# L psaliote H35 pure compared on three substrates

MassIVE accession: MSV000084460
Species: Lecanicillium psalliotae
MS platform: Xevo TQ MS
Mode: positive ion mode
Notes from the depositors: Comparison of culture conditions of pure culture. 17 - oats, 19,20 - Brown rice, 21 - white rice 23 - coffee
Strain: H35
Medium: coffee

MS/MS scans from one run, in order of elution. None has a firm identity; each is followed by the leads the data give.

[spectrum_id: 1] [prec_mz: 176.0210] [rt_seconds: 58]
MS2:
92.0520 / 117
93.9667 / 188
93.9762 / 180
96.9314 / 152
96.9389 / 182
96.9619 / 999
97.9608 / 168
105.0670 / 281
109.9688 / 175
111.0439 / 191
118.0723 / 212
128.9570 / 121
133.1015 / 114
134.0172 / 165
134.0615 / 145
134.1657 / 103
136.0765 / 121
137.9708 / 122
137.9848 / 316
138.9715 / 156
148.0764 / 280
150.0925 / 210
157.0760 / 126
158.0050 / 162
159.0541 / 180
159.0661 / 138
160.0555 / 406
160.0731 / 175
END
No annotation.

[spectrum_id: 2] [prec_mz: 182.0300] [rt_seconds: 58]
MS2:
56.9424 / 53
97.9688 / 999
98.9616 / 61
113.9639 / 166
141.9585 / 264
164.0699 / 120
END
Reads as inorganic or metal-containing ion.

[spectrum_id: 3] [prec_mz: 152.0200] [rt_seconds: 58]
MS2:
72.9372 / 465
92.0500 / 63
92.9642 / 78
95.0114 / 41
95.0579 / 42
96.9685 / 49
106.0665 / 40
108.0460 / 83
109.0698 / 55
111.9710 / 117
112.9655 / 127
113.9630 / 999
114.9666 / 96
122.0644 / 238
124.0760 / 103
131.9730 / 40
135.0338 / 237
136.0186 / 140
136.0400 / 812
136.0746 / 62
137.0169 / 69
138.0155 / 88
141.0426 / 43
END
No confident match or formula.

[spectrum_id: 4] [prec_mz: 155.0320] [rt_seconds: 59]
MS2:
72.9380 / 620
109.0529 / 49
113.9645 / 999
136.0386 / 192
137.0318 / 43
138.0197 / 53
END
Reads as inorganic or metal-containing ion.

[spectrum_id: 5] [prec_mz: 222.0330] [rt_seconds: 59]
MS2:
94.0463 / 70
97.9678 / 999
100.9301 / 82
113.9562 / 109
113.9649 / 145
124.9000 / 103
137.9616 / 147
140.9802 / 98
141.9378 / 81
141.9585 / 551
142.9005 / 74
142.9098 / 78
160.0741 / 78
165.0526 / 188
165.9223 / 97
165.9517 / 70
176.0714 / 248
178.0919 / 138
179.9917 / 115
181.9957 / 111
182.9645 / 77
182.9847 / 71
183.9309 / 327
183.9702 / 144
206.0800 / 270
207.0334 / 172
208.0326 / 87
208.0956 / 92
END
Reads as inorganic or metal-containing ion.

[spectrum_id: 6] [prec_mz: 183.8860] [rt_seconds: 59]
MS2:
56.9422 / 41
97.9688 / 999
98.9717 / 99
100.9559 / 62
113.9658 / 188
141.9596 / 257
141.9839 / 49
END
Reads as inorganic or metal-containing ion.

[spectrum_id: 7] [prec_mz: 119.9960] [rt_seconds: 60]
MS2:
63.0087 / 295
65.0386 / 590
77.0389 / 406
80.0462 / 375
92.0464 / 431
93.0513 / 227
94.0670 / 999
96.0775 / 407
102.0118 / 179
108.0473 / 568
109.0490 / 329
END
Not annotated.

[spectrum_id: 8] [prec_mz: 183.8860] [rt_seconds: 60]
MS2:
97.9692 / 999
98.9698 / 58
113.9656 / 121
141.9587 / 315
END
Reads as inorganic or metal-containing ion.

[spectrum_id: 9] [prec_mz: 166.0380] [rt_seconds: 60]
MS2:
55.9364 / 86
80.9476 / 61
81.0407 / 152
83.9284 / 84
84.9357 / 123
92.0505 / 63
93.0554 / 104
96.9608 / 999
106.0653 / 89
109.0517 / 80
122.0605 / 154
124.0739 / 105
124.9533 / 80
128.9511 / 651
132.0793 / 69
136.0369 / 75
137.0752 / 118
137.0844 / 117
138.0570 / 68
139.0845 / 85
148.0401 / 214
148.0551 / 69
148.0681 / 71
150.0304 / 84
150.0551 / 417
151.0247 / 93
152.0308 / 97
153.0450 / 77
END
By mass alone: 93.0554 C3H9O3+.

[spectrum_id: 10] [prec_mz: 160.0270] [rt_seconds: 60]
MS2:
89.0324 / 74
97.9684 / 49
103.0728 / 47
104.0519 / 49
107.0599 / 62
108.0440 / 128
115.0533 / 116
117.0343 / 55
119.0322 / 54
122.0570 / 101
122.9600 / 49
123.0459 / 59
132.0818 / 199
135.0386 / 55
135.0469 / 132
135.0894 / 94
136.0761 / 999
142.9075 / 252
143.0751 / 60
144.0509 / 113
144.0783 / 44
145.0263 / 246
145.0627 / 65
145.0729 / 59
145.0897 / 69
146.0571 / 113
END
Unassigned.

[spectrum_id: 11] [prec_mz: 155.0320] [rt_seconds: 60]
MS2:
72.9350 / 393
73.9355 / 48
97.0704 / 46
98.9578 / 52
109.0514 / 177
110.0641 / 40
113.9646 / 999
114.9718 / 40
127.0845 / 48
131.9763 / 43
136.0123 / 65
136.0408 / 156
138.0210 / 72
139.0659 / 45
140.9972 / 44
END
Reads as inorganic or metal-containing ion.

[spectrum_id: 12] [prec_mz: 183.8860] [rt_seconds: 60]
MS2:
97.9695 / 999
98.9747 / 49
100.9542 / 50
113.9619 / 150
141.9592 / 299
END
Reads as inorganic or metal-containing ion.

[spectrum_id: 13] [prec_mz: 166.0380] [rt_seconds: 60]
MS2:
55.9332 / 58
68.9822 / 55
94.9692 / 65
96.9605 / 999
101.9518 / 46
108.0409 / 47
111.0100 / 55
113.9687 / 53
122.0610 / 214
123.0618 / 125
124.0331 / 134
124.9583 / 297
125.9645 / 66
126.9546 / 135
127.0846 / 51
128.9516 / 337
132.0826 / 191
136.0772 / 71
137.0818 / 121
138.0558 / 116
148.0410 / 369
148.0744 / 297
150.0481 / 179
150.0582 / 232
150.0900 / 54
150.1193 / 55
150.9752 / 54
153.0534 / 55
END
Not annotated.

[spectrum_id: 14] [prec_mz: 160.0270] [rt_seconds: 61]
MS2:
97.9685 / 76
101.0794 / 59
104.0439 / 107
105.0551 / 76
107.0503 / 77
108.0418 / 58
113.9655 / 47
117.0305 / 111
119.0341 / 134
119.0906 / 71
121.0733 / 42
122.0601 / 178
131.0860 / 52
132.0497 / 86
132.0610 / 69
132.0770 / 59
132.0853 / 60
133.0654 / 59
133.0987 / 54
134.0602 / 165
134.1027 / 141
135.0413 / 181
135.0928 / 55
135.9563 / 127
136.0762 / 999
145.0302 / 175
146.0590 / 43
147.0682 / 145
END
Unassigned.

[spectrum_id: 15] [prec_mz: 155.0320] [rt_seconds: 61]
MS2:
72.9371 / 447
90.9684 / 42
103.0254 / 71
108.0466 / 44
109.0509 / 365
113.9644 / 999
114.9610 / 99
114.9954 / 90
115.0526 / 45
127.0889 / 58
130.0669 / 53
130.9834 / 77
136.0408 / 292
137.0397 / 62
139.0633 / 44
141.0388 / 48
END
Reads as inorganic or metal-containing ion. A better scan would help confirm this.

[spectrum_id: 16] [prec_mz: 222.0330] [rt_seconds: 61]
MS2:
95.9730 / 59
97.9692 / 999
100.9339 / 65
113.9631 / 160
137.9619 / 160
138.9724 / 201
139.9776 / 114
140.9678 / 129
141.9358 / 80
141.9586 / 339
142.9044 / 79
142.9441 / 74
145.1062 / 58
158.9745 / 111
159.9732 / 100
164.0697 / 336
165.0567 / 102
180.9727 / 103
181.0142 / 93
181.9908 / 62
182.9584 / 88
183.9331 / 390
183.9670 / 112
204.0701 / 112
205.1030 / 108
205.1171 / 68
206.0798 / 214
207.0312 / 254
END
Reads as inorganic or metal-containing ion.

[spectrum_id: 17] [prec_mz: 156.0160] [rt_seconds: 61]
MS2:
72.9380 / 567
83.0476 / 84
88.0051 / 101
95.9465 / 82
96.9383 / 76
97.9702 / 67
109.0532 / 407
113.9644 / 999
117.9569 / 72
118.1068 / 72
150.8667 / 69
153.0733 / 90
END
Reads as inorganic or metal-containing ion.

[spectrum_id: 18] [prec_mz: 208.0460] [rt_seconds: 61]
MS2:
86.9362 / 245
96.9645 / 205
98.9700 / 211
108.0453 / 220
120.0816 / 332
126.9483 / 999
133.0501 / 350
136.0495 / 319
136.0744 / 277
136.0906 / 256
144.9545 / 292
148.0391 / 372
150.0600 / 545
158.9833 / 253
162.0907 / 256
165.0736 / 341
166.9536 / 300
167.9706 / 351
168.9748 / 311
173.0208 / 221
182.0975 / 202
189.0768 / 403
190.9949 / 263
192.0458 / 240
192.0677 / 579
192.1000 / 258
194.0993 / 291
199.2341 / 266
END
Unknown.

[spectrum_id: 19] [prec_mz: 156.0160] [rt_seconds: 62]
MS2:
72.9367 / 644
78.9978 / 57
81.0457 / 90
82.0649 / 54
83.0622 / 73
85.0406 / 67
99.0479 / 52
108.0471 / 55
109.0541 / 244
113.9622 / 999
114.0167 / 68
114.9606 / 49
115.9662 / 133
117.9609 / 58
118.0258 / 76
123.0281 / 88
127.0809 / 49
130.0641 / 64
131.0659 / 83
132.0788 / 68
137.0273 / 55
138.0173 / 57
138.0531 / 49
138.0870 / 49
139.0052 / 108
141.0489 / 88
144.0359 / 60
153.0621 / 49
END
By mass alone: 85.0406 C3H5N2O+.
